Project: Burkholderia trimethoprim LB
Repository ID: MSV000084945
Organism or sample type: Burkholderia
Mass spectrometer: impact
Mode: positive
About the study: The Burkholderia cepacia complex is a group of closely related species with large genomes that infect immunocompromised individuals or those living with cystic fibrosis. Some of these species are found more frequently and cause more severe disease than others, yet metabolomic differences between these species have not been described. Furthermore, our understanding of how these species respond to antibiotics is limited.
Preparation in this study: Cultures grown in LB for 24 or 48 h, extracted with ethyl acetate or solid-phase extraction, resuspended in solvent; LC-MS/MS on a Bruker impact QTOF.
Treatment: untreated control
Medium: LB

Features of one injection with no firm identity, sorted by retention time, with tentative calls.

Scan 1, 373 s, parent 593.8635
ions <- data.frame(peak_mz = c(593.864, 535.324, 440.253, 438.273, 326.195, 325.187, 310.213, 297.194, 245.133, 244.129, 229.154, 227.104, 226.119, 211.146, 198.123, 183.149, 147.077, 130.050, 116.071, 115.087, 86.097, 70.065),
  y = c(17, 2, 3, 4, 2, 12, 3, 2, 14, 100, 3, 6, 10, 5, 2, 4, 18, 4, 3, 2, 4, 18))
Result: Fragments with one fitting formula: 147.077 C5H11N2O3+, 70.065 C4H8N+. Formula: undetermined. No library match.

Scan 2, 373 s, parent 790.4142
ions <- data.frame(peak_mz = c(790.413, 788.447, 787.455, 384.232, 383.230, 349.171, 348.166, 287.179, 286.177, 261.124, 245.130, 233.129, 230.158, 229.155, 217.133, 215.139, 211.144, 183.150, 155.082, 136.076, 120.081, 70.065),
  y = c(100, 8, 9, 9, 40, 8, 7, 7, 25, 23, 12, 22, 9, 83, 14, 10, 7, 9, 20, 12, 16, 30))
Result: [M+H]+ of C41H55N7O9; probably CCC(C)C(NC(=O)C1CCCN1C(=O)CNC(=O)C1CCCN1C(=O)C(Cc1ccccc1)NC(=O)C1CCCN1C(=O)C(N)Cc1ccc(O)cc1)C(=O)O or a near isomer.
Peak formulas, by exact mass: 790.413 C41H56N7O9+ (precursor) | 261.124 C14H17N2O3+ | 245.130 C14H17N2O2+ | 233.129 C13H17N2O2+ | 229.155 C11H21N2O3+ | 217.133 C13H17N2O+ | 215.139 C10H19N2O3+ | 211.144 C11H19N2O2+ | 155.082 C7H11N2O2+ | 136.076 C8H10NO+ | 120.081 C8H10N+ | 70.065 C4H8N+
Ranked candidates for C41H55N7O9 [M+H]+: CCC(C)C(NC(=O)C1CCCN1C(=O)CNC(=O)C1CCCN1C(=O)C(Cc1ccccc1)NC(=O)C1CCCN1C(=O)C(N)Cc1ccc(O)cc1)C(=O)O, p=0.71 | none of these, p=0.29

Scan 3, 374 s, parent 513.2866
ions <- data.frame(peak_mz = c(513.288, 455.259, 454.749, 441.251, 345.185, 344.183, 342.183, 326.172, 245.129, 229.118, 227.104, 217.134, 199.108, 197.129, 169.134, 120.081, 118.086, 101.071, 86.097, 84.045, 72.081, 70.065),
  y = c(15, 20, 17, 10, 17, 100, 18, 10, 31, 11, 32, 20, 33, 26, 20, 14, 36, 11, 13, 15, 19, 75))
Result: Fragments with one fitting formula: 169.134 C9H17N2O+, 120.081 C8H10N+, 118.086 C5H12NO2+, 101.071 C4H9N2O+, 86.097 C5H12N+, 84.045 C4H6NO+, 72.081 C4H10N+, 70.065 C4H8N+. Formula: undetermined. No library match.

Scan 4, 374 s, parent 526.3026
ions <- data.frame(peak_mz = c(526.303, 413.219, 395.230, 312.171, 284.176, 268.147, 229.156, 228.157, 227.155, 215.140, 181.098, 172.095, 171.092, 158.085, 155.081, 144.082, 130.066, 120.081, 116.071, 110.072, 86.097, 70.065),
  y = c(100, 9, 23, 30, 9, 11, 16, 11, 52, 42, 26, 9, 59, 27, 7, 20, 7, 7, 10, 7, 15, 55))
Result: Tentative composition C28H40N5O5+.
Peak formulas, by exact mass: 526.303 C28H40N5O5+ (precursor) | 413.219 C22H29N4O4+ (C6H11NO lost) | 395.230 C19H31N4O5+ (C9H9N lost) | 312.171 C18H22N3O2+ | 284.176 C17H22N3O+ | 268.147 C18H20O2+• | 229.156 C11H21N2O3+ | 227.155 C15H19N2+ | 215.140 C10H19N2O3+ | 181.098 C9H13N2O2+ | 171.092 C11H11N2+ | 158.085 C10H10N2+• | 155.081 C7H11N2O2+ | 144.082 C10H10N+ | 130.066 C9H8N+ | 120.081 C8H10N+ | 116.071 C5H10NO2+ | 110.072 C5H8N3+ | 86.097 C5H12N+ | 70.065 C4H8N+
Ranked candidates for C28H39N5O5 [M+H]+: CC(C)CC1NC(C(=O)NCC(=O)N2CCCC2C(=O)NC(C(=O)O)C(C)C)Cc2c[nH]c3cccc1c23 (in silico), p=0.11 | none of these, p=0.89

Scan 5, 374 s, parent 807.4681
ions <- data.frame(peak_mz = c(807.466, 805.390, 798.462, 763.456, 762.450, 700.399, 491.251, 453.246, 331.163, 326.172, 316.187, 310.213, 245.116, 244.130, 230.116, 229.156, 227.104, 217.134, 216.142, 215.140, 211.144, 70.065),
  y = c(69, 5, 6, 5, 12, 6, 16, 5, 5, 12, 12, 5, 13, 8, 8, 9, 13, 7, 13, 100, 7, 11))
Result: Mass differences fit CH3NO to 762.450. Fragments with one fitting formula: 70.065 C4H8N+. Formula: undetermined. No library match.

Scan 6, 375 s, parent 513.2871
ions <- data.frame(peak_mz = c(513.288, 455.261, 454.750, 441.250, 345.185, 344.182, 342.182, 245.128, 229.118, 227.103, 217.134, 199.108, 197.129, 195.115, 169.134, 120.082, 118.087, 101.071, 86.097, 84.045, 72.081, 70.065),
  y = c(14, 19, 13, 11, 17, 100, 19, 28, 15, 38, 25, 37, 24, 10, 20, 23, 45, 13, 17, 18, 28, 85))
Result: Fragments with one fitting formula: 120.082 C8H10N+, 118.087 C5H12NO2+, 101.071 C4H9N2O+, 86.097 C5H12N+, 84.045 C4H6NO+, 72.081 C4H10N+, 70.065 C4H8N+. Formula: undetermined. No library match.

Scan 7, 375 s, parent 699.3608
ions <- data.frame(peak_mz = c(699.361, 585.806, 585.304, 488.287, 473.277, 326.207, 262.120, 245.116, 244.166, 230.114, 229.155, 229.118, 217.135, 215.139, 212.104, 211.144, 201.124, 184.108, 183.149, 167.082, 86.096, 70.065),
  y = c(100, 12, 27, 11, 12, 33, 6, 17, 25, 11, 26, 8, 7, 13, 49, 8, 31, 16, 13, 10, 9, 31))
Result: Fragments with one fitting formula: 86.096 C5H12N+, 70.065 C4H8N+. Formula: undetermined. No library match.

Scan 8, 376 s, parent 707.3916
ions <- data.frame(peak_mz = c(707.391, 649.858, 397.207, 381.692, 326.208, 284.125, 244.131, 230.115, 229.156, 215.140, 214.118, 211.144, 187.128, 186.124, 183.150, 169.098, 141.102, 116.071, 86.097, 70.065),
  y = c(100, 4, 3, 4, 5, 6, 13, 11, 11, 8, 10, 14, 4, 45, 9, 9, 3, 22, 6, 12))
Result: Fragments with one fitting formula: 116.071 C5H10NO2+, 86.097 C5H12N+, 70.065 C4H8N+. Formula: undetermined. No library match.
